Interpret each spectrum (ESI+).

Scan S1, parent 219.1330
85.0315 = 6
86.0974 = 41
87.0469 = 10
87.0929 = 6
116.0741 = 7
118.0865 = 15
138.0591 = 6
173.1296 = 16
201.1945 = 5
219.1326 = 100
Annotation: Ion C9H19N2O4+, likely [M+H]+ of C9H18N2O4; structure open. RT 0.5 min.

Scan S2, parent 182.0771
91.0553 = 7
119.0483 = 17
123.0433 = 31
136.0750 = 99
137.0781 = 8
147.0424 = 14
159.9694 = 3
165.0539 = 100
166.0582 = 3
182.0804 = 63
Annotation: Best ion formula, uncertain: C7H13NNaO3+. A better scan would help confirm this. RT 0.5 min.

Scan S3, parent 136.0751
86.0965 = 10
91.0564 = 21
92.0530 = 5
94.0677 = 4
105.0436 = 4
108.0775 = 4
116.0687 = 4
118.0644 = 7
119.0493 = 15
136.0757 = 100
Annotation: Neutral losses: NH3 to 119.0493, H2O to 118.0644. Ion formula C8H10NO+; adduct and structure open. A better scan would help confirm this. RT 0.6 min.

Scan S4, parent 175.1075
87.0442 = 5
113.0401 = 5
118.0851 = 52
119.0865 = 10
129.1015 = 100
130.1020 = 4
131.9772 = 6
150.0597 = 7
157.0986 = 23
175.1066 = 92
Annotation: Neutral losses: CH2O2 to 129.1015. [M+H]+ of C7H14N2O3; a weak lead is Gly-Val, CC(C)C(NC(=O)CN)C(=O)O or something close to it. RT 0.6 min.
Ranked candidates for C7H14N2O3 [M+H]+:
- 0.59 Gly-Val, CC(C)C(NC(=O)CN)C(=O)O
- 0.41 not listed

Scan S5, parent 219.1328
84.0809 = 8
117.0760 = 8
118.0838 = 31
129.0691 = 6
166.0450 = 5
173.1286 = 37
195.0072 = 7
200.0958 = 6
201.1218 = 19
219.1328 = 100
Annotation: Neutral losses: H2O to 201.1218, CH2O2 to 173.1286. Ion C9H19N2O4+, likely [M+H]+ of C9H18N2O4; structure open. RT 0.6 min.

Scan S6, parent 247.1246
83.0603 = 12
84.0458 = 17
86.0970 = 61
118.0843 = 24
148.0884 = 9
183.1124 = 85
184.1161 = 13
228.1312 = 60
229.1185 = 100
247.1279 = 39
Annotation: Small ions: 86.0970 C5H12N+, 84.0458 C4H6NO+. Possible markers: 86.0970 (leucine or isoleucine immonium), 84.0458 (glutamate or glutamine fragment). RT 0.6 min.

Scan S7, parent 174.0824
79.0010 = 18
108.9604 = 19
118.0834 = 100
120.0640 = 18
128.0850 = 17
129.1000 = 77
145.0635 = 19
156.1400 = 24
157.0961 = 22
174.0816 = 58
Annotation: Small ions: 120.0640 C4H10NO3+. RT 0.6 min.

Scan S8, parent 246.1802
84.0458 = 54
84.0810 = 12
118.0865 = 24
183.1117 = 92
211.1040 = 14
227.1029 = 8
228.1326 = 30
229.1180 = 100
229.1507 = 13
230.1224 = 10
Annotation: Small ions: 118.0865 C5H12NO2+, 84.0810 C5H10N+, 84.0458 C4H6NO+. Possible markers: 84.0458 (glutamate or glutamine fragment). RT 0.6 min.

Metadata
Organism or sample type: Homo sapiens
Acquired on: maXis
Study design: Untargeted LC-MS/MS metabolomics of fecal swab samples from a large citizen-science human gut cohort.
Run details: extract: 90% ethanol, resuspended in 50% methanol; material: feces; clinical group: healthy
Study: AmericanGut3K dataset
Accession: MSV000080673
